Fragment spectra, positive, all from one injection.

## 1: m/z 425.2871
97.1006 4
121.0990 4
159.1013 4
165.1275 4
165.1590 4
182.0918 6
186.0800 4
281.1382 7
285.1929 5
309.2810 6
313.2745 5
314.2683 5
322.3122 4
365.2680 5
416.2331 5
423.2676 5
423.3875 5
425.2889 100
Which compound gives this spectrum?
Best ion formula, uncertain: C22H42NaO6+. This scan alone may not settle the call. It comes off at 7.5 min.

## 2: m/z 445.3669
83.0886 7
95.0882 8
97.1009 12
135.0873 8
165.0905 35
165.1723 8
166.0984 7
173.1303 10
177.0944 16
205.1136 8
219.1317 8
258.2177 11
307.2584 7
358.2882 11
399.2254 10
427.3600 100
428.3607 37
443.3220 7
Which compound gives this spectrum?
Composition C29H49O3+; not identified further. This scan alone may not settle the call. It comes off at 7.4 min.

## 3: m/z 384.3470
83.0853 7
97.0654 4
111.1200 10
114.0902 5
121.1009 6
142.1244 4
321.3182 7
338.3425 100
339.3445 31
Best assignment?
Composition C23H46NO3+; not identified further. It comes off at 7.7 min.

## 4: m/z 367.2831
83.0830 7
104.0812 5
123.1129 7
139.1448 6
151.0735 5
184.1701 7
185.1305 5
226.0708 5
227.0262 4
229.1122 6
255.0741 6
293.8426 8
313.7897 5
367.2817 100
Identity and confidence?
Best ion formula, uncertain: C20H40NaO4+. This scan alone may not settle the call. It comes off at 7.6 min.

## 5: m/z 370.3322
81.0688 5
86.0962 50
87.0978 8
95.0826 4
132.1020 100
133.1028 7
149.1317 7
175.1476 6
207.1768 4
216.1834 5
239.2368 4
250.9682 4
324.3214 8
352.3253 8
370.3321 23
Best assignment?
Composition C22H44NO3+; not identified further. This scan alone may not settle the call. Estimated probability 0.98. It comes off at 7.5 min.
Assigned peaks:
- 81.0688 = C6H9+
- 86.0962 = C5H12N+
- 132.1020 = C6H14NO2+
- 149.1317 = C11H17+
- 175.1476 = C13H19+
- 239.2368 = C16H31O+
- 370.3321 = precursor

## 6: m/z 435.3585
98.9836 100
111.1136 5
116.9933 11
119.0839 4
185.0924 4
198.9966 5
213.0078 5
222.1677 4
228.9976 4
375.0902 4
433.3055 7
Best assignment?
[M+H]+ of C24H51O4P; best candidate, uncertain: Tris(2-ethylhexyl)phosphate, CCCCC(CC)COP(=O)(OCC(CC)CCCC)OCC(CC)CCCC. This scan alone may not settle the call. Estimated probability 0.52. It comes off at 7.8 min.
Assigned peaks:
- 98.9836 = H4O4P+
Candidates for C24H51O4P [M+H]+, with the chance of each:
- Tris(2-ethylhexyl)phosphate, CCCCC(CC)COP(=O)(OCC(CC)CCCC)OCC(CC)CCCC (0.52)
- trioctyl phosphate, CCCCCCCCOP(=O)(OCCCCCCCC)OCCCCCCCC (0.12)
- tris(6-methylheptan-2-yl) phosphate, CC(C)CCCC(C)OP(=O)(OC(C)CCCC(C)C)OC(C)CCCC(C)C (0.05)
- trioctan-4-yl phosphate, CCCCC(CCC)OP(=O)(OC(CCC)CCCC)OC(CCC)CCCC (0.04)
- tris(5-methylheptyl) phosphate, CCC(C)CCCCOP(=O)(OCCCCC(C)CC)OCCCCC(C)CC (0.04)
- something else (0.23)

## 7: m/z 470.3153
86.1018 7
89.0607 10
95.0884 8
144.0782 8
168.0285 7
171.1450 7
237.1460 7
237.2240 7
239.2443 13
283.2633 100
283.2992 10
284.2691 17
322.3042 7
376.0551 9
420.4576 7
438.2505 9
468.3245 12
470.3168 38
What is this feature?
No formula scored well. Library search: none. It comes off at 7.4 min.

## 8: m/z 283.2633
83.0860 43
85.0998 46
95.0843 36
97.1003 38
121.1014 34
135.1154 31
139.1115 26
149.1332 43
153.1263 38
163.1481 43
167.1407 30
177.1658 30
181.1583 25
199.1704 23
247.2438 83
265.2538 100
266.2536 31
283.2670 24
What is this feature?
Composition C18H35O2+; not identified further. This scan alone may not settle the call. It comes off at 7.7 min.

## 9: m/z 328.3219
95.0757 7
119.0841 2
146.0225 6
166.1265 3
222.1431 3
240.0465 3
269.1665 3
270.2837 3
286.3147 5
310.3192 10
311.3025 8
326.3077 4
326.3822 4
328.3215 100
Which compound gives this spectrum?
Composition C20H42NO2+; not identified further. This scan alone may not settle the call. It comes off at 7.4 min.

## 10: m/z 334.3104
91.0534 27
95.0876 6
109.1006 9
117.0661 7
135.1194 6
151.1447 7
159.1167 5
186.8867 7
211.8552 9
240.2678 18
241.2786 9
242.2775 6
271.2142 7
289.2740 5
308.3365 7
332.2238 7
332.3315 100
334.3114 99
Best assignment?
Composition C22H40NO+; not identified further. This scan alone may not settle the call. It comes off at 7.7 min.

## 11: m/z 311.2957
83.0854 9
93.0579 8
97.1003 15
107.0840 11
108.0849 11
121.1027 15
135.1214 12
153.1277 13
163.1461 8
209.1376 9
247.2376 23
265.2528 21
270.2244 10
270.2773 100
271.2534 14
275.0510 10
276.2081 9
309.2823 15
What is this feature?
Composition C20H39O2+; not identified further. This scan alone may not settle the call. Some main peaks are unassigned, so the spectrum may be mixed. It comes off at 7.6 min.

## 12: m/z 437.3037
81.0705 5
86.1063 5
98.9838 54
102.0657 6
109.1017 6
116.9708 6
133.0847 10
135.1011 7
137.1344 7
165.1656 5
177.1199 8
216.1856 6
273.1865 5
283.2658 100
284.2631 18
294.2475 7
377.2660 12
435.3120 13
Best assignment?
Fragments with one fitting formula: 135.1011 C6H15O3+, 102.0657 C3H8N3O+. No formula scored well. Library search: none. It comes off at 7.4 min.

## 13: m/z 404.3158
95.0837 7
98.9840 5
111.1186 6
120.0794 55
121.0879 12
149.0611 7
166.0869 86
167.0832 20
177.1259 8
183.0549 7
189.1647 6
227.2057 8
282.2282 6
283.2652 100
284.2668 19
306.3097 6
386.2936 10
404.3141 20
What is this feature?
Composition C25H42NO3+; not identified further. This scan alone may not settle the call. It comes off at 7.5 min.

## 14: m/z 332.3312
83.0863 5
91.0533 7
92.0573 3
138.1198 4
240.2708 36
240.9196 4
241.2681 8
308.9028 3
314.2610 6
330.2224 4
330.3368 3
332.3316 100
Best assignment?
Composition C23H42N+; not identified further. This scan alone may not settle the call. It comes off at 7.7 min.

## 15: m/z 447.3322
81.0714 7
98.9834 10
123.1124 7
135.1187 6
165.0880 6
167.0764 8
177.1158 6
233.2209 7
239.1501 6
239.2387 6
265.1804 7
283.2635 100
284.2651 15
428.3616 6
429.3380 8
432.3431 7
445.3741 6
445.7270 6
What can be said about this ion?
Best ion formula, uncertain: C24H47O7+. This scan alone may not settle the call. Estimated probability 0.82. It comes off at 7.5 min.
Assigned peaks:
- 283.2635 = C18H35O2+
Candidates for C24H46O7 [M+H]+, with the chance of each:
- CCCCCCCCCCCCCCCC(=O)OCCOCC(O)C1OCC(O)C1O (0.11)
- 2-[2-[2-(2-hexadecanoyloxyethoxy)ethoxy]ethoxy]acetic acid, CCCCCCCCCCCCCCCC(=O)OCCOCCOCCOCC(=O)O (0.05)
- CCCCCCC(O)CCCCCCCCCCC(=O)OC(CO)C1OCC(O)C1O (0.03)
- something else (0.81)

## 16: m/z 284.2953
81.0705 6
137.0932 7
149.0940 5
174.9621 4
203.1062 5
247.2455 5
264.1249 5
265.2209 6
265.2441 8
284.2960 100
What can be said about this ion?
Composition C18H38NO+; not identified further. This scan alone may not settle the call. It comes off at 7.6 min.

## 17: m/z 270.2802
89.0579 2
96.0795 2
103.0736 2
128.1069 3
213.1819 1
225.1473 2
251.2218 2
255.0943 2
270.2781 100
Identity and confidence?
Best ion formula, uncertain: C17H36NO+. This scan alone may not settle the call. It comes off at 7.6 min.

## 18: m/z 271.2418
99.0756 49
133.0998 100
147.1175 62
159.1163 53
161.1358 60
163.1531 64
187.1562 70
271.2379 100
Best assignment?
Best ion formula, uncertain: C20H31+. May be an in-source fragment. It comes off at 7.5 min.

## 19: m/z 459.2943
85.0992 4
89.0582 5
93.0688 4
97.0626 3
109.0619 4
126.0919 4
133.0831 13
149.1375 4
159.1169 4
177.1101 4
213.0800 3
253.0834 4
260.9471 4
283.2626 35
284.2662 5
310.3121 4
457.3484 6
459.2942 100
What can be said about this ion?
Best ion formula, uncertain: C24H43O8+. This scan alone may not settle the call. It comes off at 7.4 min.

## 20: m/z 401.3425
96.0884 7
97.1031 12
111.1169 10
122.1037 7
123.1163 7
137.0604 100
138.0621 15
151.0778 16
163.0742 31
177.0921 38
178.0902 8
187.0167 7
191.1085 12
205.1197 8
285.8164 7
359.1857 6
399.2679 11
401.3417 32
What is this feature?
Composition C27H45O2+; not identified further. This scan alone may not settle the call. Estimated probability 0.92. It comes off at 7.5 min.
Assigned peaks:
- 111.1169 = C8H15+
- 123.1163 = C9H15+
- 137.0604 = C8H9O2+
- 163.0742 = C10H11O2+
- 401.3417 = precursor
Candidates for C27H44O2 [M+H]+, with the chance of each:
- CC(C)=CCCC(C)CCCC(C)CCCC1(C)CCc2cc(O)cc(C)c2O1 (0.26)
- Cc1cc(O)cc2c1OC(C)(C=CCC(C)CCCC(C)CCCC(C)C)CC2 (0.09)
- CC(=CCCC(C)CCCC1(C)CCc2cc(O)cc(C)c2O1)CCCC(C)C (0.08)
- CC(=CCCC1(C)CCc2cc(O)cc(C)c2O1)CCCC(C)CCCC(C)C (0.07)
- something else (0.50)

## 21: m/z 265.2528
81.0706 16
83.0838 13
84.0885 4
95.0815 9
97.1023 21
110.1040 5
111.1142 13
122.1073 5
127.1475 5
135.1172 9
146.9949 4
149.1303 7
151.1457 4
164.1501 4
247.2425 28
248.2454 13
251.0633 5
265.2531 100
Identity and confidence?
Composition C18H33O+; not identified further. This scan alone may not settle the call. It comes off at 7.7 min.

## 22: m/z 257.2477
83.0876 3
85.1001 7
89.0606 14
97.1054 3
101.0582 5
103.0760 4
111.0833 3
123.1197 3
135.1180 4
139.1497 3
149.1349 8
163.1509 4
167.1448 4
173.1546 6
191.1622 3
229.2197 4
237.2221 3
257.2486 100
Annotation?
Composition C16H33O2+; not identified further. It comes off at 7.6 min.

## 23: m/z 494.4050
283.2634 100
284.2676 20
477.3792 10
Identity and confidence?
Composition C26H56NO7+; not identified further. Some main peaks are unassigned, so the spectrum may be mixed. It comes off at 7.6 min.

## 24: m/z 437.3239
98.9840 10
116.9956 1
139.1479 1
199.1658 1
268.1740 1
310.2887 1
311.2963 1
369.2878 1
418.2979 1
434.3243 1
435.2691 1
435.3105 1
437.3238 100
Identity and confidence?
Best ion formula, uncertain: C24H46NaO5+. This ion alone may not settle the call. Estimated probability 0.71. It comes off at 7.7 min.
Assigned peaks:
- 139.1479 = C10H19+
- 437.3238 = precursor

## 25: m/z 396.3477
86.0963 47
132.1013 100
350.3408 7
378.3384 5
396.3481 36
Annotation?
A weak lead: FA 18:1 amide of leucine, C24H45NO3, [M+H]+. This scan alone may not settle the call. Estimated probability 0.54. It comes off at 7.6 min.
Assigned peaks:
- 86.0963 = C5H12N+
- 132.1013 = C6H14NO2+
- 350.3408 = C23H44NO+ (loss of CH2O2)
- 396.3481 = precursor

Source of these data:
Source: Homo sapiens
Acquired on: maXis impact HD
Method: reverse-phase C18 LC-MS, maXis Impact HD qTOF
Material: stool (fecal swab)
Extract: 90% ethanol-water
Dataset: American Gut Phase 1 - Metabolomics
Tags: human, stool, fecal, metabolome
MassIVE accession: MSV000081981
